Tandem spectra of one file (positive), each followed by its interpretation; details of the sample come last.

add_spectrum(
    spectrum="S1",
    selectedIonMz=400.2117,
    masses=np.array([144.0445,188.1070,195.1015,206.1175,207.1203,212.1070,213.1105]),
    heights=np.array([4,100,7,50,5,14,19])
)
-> Fragments: 206.1175 C12H16NO2+, 188.1070 C12H14NO+. Best ion formula, uncertain: C23H30NO5+. Confidence 0.52. RT = 12.5 min.
Candidates for C23H29NO5 [M+H]+, with the chance of each: CNc1ccc2c(c1)C(OC(C)C)C(OC(=O)c1ccc(OC)cc1)C(C)(C)O2, p=0.11 | something else, p=0.89

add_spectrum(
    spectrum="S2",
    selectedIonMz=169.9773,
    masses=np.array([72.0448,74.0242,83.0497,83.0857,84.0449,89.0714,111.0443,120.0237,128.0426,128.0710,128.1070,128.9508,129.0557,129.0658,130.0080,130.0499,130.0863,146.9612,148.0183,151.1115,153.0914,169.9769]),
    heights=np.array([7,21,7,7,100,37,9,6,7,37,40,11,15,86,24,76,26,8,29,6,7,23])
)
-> Fragments with one fitting formula: 74.0242 C2H4NO2+. RT = 12.5 min

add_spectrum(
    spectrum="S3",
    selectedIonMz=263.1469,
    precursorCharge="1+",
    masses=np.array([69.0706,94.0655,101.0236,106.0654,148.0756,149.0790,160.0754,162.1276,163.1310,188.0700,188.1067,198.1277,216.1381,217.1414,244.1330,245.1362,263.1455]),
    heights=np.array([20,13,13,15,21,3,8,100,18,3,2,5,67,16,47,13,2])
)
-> Fragments with one fitting formula: 106.0654 C7H8N+, 94.0655 C6H8N+, 69.0706 C5H9+. RT = 12.5 min

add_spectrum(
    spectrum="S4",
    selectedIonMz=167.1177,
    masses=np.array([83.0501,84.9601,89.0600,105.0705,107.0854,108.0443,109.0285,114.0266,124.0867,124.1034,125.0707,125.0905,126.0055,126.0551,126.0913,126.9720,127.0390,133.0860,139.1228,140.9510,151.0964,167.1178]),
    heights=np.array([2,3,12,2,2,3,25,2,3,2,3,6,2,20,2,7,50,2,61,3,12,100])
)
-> Best ion formula, uncertain: C9H15N2O+. This spectrum alone may not be enough to confirm it. RT = 12.5 min

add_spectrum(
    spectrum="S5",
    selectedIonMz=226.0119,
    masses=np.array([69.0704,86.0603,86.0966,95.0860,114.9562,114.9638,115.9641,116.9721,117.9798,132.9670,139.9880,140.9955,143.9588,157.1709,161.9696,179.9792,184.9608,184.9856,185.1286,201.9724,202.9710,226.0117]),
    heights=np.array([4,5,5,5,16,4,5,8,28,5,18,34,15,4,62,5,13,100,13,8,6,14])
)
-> Reads as inorganic or metal-containing ion. Confidence 0.80. RT = 12.5 min

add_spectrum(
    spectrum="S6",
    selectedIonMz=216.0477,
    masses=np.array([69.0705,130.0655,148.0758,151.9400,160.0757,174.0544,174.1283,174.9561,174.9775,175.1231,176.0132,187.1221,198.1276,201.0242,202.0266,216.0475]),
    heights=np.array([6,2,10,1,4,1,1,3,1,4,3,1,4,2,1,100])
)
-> Fragments with one fitting formula: 130.0655 C9H8N+. Commonly read as 130.0655 (indole methylene), though other structures fit. RT = 12.5 min

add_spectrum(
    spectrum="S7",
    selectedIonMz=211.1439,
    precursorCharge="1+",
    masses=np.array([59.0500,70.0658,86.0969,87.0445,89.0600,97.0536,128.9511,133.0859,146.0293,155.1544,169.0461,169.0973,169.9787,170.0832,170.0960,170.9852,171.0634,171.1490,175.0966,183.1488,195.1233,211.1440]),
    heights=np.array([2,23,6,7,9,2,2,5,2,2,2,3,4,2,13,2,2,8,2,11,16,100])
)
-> Fragments: 183.1488 C10H19N2O+, 169.0973 C8H13N2O2+, 155.1544 C9H19N2+, 87.0445 C4H7O2+, 86.0969 C5H12N+, 70.0658 C4H8N+. Tentatively Cyclo(proline-leucine), CC(C)CC1NC(=O)C2CCCN2C1=O or a related isomer (C11H18N2O2, [M+H]+). Class: Carboxylic acids and derivatives. Confidence 0.64. RT = 12.5 min.
Candidates for C11H18N2O2 [M+H]+, with the chance of each: Cyclo(proline-leucine), CC(C)CC1NC(=O)C2CCCN2C1=O, p=0.47 | CC(C)C1CC(=O)N2CCCC2C(=O)N1, p=0.04 | something else, p=0.49

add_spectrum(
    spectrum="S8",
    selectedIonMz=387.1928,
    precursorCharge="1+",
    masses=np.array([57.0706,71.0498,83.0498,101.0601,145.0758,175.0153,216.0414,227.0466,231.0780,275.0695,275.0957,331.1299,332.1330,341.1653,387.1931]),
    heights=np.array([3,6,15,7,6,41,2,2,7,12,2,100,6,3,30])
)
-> Fragments: 331.1299 C17H19N2O5+, 145.0758 C9H9N2+, 101.0601 C5H9O2+, 83.0498 C5H7O+, 71.0498 C4H7O+. Best ion formula, uncertain: C21H27N2O5+. Confidence 0.75. RT = 12.5 min

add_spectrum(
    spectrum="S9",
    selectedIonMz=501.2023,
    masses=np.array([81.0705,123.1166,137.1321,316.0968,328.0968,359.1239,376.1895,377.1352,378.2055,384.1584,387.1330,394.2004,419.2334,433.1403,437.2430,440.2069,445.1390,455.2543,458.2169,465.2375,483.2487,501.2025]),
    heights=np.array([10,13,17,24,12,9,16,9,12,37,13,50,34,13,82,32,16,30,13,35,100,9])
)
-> Losses from the precursor: C4H8 to 445.1390, C5H8 to 433.1403. Fragments with one fitting formula: 137.1321 C10H17+, 123.1166 C9H15+, 81.0705 C6H9+. RT = 12.5 min

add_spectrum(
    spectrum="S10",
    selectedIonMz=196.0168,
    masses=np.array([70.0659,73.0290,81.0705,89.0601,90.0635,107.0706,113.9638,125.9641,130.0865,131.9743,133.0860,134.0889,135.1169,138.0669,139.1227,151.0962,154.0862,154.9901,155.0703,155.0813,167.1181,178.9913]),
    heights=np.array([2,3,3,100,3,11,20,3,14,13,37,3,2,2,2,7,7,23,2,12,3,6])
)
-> No annotation. RT = 12.5 min

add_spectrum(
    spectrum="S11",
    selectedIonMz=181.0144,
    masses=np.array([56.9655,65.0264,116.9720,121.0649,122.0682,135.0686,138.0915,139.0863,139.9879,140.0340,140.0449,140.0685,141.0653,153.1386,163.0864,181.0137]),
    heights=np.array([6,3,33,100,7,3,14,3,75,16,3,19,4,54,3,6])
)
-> Unknown. RT = 12.5 min

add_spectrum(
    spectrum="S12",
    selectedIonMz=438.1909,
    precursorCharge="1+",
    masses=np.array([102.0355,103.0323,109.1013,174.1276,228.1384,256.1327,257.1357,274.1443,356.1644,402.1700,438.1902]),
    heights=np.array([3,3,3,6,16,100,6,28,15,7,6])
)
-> Assigned ions: 402.1700 C25H24NO4+, 356.1644 C24H22NO2+, 274.1443 C16H20NO3+, 256.1327 C16H18NO2+, 228.1384 C15H18NO+, 174.1276 C12H16N+. Best ion formula, uncertain: C25H28NO6+. Confidence 0.79. RT = 12.5 min

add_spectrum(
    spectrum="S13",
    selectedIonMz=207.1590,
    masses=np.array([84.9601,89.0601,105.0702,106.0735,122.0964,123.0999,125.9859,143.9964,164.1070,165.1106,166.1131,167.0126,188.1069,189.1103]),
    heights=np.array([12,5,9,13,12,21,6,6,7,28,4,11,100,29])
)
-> Best ion formula, uncertain: C10H23O4+. This spectrum alone may not be enough to confirm it. Some main peaks are unassigned, so the spectrum may be mixed. RT = 12.6 min

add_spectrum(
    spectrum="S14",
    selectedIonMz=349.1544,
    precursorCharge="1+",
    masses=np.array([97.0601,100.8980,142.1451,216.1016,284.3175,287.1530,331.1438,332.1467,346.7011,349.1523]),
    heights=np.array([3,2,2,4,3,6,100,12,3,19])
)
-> Fragments: 331.1438 C21H19N2O2+, 287.1530 C20H19N2+. Likely formula C21H20N2O3 ([M+H]+, ion C21H21N2O3+). Confidence 0.71. RT = 12.6 min

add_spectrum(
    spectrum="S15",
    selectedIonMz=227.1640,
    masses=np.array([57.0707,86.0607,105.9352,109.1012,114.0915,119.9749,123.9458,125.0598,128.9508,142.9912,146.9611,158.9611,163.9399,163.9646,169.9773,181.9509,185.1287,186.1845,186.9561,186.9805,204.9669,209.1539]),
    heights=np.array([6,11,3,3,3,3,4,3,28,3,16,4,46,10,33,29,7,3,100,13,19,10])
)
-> Fragment formulas: 209.1539 C13H21O2+, 57.0707 C4H9+. Best ion formula, uncertain: C13H23O3+. Some main peaks are unassigned, so the spectrum may be mixed. RT = 12.6 min

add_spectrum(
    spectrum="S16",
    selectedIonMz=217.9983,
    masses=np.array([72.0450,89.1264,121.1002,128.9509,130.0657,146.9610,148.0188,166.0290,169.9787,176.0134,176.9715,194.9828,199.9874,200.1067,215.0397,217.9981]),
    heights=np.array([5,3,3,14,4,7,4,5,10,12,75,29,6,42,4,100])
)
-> Reads as inorganic or metal-containing ion. Confidence 0.80. RT = 12.6 min

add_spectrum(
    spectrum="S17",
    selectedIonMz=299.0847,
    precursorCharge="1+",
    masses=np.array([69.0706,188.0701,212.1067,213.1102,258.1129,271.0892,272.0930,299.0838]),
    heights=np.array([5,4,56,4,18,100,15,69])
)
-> Tentative formulas, best first: C16H15N2O2S+ 0.59. The first would be C16H14N2O2S as [M+H]+. If C16H15N2O2S+: fragments: 271.0892 C15H15N2OS+, 212.1067 C14H14NO+. Losses from the precursor: CO to 271.0892. RT = 12.6 min

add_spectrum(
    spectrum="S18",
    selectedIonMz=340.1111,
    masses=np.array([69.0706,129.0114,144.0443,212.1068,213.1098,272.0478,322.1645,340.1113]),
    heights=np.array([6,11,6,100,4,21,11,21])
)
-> Tentative formulas, best first: C18H18N3O2S+ 0.87. The first would be C18H17N3O2S as [M+H]+. If C18H18N3O2S+: assigned ions: 272.0478 C13H10N3O2S+, 212.1068 C14H14NO+. Losses from the precursor: C5H8 to 272.0478. RT = 12.6 min

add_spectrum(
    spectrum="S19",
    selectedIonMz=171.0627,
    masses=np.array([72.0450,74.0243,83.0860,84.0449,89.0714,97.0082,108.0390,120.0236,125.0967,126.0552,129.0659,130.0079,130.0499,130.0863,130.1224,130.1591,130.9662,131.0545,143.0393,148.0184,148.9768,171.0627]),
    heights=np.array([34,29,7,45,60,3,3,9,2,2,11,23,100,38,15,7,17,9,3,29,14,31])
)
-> Best ion formula, uncertain: C6H12NaO4+. This spectrum alone may not be enough to confirm it. Some main peaks are unassigned, so the spectrum may be mixed. RT = 12.6 min

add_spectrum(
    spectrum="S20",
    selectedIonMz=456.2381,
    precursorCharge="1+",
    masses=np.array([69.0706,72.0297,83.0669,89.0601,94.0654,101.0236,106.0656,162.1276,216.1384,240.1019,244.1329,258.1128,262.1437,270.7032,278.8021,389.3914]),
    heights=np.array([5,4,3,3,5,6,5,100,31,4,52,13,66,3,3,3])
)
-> Peaks explained: 262.1437 C15H20NO3+, 258.1128 C15H16NO3+, 244.1329 C15H18NO2+, 216.1384 C14H18NO+, 162.1276 C11H16N+, 101.0236 C4H5O3+. Best ion formula, uncertain: C26H34NO6+. Confidence 0.81. RT = 12.6 min

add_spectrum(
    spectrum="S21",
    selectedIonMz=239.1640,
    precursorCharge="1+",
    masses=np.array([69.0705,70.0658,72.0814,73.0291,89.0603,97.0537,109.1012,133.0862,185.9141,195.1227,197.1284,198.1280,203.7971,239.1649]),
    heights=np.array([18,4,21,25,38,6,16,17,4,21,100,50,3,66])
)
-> Best ion formula, uncertain: C14H23O3+. This spectrum alone may not be enough to confirm it. Some main peaks are unassigned, so the spectrum may be mixed. RT = 12.6 min

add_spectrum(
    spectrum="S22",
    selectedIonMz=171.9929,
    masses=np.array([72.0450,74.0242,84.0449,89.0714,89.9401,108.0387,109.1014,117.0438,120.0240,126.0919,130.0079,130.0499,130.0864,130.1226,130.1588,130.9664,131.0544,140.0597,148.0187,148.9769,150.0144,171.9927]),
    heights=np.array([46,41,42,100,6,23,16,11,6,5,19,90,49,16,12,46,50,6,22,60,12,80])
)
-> Fragments with one fitting formula: 74.0242 C2H4NO2+. RT = 12.6 min

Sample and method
The study covers: Maribacter ulvicola strain DSM 15366, Algoriphagus sp. PR1, Zobellia uliginosa, Labrenzia sp. 011
Study design: Marine bacteria were cultured in marine broth and extracted by solid-phase extraction with stepwise methanol elution (20, 50, 100%). The data are for metabolite profiling of the extracts, with no defined comparison.
Medium: marine broth
Extract: SPE with methanol steps (20, 50, 100%)
Dataset: SPE extracts of four marine bacteria cultured in marine broth
